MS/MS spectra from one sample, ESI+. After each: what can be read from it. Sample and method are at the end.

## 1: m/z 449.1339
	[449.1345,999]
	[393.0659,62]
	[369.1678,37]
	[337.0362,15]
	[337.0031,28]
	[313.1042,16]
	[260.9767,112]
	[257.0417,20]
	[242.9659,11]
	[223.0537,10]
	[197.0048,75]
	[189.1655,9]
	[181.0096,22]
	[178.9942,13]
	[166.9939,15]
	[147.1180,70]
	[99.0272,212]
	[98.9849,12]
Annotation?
Losses from the precursor: HPO3 to 369.1678. By mass alone: 147.1180 C11H15+. No confident formula. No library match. It comes off at 671 s.

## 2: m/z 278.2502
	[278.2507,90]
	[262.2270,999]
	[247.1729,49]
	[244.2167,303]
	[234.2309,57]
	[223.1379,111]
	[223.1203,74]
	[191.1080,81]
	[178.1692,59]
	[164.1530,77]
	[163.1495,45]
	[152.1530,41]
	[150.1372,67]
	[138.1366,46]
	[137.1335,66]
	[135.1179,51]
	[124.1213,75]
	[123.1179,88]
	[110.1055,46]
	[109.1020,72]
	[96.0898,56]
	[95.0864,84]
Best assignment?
The ion is C18H32NO+. A better scan would help confirm this. It comes off at 595 s.

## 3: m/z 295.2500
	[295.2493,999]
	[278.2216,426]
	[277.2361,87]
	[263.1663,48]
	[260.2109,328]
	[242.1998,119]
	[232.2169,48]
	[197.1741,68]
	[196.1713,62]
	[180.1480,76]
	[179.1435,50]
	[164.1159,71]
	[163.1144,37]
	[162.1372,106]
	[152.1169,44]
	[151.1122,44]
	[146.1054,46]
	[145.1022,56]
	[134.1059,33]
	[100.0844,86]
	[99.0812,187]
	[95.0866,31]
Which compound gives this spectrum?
By mass alone: 95.0866 C7H11+. Tentative formulas, best first: C14H32N4NaO+ 0.20. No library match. It comes off at 645 s.

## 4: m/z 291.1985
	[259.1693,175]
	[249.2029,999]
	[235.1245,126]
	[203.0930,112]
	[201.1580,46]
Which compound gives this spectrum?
The ion is C18H27O3+. A better scan would help confirm this. Some main peaks are unassigned, so the spectrum may be mixed. It comes off at 654 s.

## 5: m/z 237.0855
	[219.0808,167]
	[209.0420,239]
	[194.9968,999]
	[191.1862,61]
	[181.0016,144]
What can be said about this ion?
Likely calcium adduct ion: CaC8H21O3S+. A better scan would help confirm this. It comes off at 630 s.

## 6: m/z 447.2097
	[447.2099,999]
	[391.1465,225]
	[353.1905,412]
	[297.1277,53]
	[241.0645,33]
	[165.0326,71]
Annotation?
Losses from the precursor: C4H8 to 391.1465. Tentative formulas, best first: C21H37O6P2+ 0.42. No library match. It comes off at 597 s.

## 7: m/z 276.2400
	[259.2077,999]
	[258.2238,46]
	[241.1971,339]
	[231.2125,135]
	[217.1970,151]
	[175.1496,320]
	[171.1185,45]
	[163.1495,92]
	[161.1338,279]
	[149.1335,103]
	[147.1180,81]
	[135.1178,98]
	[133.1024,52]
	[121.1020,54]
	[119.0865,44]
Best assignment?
No confident formula. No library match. It comes off at 640 s.

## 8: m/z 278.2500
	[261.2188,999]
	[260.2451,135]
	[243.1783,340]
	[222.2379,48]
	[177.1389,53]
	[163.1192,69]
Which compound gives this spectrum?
The ion is C18H32NO+. A better scan would help confirm this. It comes off at 653 s.

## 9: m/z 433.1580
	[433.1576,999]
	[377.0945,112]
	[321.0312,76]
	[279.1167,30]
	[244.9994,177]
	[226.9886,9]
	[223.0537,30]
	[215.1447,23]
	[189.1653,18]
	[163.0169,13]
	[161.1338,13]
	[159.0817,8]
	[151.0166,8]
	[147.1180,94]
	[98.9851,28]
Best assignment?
Losses from the precursor: C4H8 to 377.0945. By mass alone: 161.1338 C12H17+, 147.1180 C11H15+. Tentative formulas, best first: C19H31O7P2+ 0.42; C24H27NaO4P+ 0.10. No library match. It comes off at 645 s.

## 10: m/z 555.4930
	[555.4932,999] (precursor)
	[538.4664,265] (C36H60NO2+ (loss of NH3))
	[521.4393,243]
	[520.4548,48] (C36H58NO+ (loss of H2O + NH3))
	[503.4290,45]
	[451.3609,12]
	[423.3654,14] (C30H47O+)
	[409.3498,14] (C29H45O+)
Identity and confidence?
Best ion formula, uncertain: C36H63N2O2+. This ion alone may not settle the call. It comes off at 595 s.

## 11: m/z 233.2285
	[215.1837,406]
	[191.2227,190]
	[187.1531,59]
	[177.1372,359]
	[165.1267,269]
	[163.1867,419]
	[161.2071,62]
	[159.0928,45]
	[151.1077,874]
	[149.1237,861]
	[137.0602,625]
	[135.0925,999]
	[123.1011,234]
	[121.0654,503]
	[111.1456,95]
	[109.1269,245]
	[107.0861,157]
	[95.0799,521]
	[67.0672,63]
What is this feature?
The ion is C17H29+. A better scan would help confirm this. Some main peaks are unassigned, so the spectrum may be mixed. It comes off at 600 s.

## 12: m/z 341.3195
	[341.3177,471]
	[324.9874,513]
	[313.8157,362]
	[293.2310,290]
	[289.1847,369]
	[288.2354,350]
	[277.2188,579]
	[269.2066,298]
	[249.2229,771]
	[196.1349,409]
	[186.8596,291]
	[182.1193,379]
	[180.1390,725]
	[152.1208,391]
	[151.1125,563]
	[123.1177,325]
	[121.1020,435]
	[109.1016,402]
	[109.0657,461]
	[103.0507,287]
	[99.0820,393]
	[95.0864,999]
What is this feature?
By mass alone: 123.1177 C9H15+, 121.1020 C9H13+, 109.1016 C8H13+, 109.0657 C7H9O+, 103.0507 C3H7N2O2+, 95.0864 C7H11+. No confident formula. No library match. It comes off at 681 s.

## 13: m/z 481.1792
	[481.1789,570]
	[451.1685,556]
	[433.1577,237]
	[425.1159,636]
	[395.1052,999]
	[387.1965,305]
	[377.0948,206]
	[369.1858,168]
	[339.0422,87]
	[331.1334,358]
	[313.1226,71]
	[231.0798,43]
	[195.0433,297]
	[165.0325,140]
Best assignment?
Losses from the precursor: CH2O to 451.1685, C4H8 to 425.1159. Tentative formulas, best first: C20H35O9P2+ 0.28. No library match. It comes off at 609 s.

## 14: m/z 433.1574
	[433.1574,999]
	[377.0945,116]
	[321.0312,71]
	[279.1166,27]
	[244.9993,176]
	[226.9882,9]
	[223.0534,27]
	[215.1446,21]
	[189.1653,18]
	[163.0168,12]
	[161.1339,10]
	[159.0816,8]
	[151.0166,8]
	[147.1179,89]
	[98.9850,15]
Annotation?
Losses from the precursor: C4H8 to 377.0945. By mass alone: 161.1339 C12H17+, 147.1179 C11H15+. Tentative formulas, best first: C19H31O7P2+ 0.41; C24H27NaO4P+ 0.12. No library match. It comes off at 706 s.

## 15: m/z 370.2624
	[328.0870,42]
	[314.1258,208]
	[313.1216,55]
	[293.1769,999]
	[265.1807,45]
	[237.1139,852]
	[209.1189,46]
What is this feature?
Best ion formula, uncertain: C20H36NO5+. This spectrum alone may not be enough to confirm it. Some main peaks are unassigned, so the spectrum may be mixed. It comes off at 616 s.

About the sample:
Sample origin: Mus musculus
Instrument: LTQ Orbitrap Velos
Preparation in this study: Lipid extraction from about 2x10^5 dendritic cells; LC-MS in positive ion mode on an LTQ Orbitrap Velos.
Study design: Lipidomics of mouse dendritic cells infected with wild-type West Nile virus (NY strain), compared with mock-inoculated and untreated cells. Cells were sampled over a time course from 0 to 24 hours with two biological replicates per condition.
Time: 12 h
Method: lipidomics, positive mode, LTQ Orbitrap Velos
Material: dendritic cells
Treatment: mock inoculum
Study: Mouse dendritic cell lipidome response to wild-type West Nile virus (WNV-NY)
